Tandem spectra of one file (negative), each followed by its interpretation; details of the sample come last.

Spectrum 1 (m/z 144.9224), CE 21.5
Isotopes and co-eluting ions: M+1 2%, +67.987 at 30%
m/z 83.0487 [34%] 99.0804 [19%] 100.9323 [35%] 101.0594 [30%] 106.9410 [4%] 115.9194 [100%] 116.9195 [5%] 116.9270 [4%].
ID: Reads as inorganic or metal-containing ion. Eluted at 36.6 min.

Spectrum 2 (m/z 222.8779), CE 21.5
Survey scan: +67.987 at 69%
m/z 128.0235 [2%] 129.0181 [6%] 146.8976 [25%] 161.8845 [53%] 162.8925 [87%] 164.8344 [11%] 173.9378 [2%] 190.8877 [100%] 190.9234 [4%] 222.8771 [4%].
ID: Reads as inorganic or metal-containing ion. Eluted at 36.6 min.

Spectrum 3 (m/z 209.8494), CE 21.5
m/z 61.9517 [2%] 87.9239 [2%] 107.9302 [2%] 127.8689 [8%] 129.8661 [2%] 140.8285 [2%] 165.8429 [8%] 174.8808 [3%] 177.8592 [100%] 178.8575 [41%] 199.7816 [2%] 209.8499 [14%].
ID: Reads as inorganic or metal-containing ion. Eluted at 36.6 min.

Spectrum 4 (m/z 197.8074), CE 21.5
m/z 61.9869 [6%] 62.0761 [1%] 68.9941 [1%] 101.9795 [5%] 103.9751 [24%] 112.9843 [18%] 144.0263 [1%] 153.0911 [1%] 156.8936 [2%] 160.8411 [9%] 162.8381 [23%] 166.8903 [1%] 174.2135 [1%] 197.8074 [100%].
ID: Reads as inorganic or metal-containing ion. Eluted at 36.6 min.

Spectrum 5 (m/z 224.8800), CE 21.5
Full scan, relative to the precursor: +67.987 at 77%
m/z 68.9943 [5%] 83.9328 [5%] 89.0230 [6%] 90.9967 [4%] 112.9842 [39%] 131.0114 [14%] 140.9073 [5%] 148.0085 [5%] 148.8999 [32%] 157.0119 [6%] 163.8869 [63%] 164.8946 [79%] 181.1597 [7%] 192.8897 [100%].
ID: Reads as inorganic or metal-containing ion. Eluted at 36.7 min.

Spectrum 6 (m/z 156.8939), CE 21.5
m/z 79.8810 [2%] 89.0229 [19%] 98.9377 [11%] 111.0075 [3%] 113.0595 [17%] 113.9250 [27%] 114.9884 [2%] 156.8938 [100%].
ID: Reads as inorganic or metal-containing ion. The spectrum may be mixed. Eluted at 36.7 min.

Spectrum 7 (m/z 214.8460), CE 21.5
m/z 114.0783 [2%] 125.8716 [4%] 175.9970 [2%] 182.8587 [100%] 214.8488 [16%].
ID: Reads as inorganic or metal-containing ion. The spectrum may be mixed. Eluted at 36.7 min.

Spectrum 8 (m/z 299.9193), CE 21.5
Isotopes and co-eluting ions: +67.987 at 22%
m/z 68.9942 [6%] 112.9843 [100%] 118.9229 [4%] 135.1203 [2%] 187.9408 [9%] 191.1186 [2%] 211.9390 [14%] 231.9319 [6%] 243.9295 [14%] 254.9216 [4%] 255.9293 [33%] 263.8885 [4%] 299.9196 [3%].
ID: Reads as inorganic or metal-containing ion. Eluted at 36.7 min.

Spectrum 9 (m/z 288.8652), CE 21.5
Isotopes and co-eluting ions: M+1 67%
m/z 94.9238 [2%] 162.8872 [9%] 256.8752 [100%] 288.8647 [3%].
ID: Reads as inorganic or metal-containing ion. A better scan would help confirm this. Eluted at 36.7 min.

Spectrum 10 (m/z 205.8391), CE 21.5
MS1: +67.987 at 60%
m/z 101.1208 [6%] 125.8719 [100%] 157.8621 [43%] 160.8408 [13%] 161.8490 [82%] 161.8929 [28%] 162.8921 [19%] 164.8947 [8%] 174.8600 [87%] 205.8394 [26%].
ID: Reads as inorganic or metal-containing ion. Eluted at 36.7 min.

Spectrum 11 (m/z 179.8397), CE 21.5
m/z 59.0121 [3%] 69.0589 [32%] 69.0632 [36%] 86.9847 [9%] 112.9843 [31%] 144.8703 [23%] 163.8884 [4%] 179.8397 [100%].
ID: Reads as inorganic or metal-containing ion. A better scan would help confirm this. Eluted at 36.7 min.

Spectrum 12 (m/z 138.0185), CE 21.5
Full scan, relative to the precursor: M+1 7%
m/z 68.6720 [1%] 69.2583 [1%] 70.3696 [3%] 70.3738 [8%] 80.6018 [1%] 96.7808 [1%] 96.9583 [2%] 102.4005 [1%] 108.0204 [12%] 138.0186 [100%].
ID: Reads as inorganic or metal-containing ion. A better scan would help confirm this. Eluted at 36.7 min.

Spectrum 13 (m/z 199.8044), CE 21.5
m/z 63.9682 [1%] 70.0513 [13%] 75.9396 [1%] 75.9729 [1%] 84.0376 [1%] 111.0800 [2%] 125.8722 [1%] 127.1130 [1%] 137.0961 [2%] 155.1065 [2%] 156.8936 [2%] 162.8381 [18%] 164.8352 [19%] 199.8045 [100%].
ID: Reads as inorganic or metal-containing ion. Eluted at 36.7 min.

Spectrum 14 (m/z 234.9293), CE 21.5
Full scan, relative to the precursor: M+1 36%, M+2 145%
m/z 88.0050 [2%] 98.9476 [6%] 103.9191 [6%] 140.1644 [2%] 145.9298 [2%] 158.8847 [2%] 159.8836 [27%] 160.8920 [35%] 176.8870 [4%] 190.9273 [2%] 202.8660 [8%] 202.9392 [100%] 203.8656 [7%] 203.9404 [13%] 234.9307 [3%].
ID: Reads as inorganic or metal-containing ion. Eluted at 36.7 min.

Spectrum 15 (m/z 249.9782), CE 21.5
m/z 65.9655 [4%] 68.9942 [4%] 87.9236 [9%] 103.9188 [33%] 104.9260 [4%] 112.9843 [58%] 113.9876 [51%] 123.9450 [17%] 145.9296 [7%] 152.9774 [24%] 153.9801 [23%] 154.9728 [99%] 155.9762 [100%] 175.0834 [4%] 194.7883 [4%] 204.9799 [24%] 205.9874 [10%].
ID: Reads as inorganic or metal-containing ion. The spectrum may be mixed. Eluted at 36.7 min.

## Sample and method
Sample origin: Solanum lycopersicum
Instrument: Thermo Q Exactive Plus Orbitrap
Preparation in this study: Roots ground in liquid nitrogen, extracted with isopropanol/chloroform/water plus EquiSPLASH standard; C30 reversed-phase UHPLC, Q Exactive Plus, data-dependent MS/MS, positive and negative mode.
Run details: extract: isopropanol/chloroform/methanol lipid extraction; method: C30 reversed phase, negative mode; treatment: control (no waterlogging); strain: Moneymaker; material: roots
Project: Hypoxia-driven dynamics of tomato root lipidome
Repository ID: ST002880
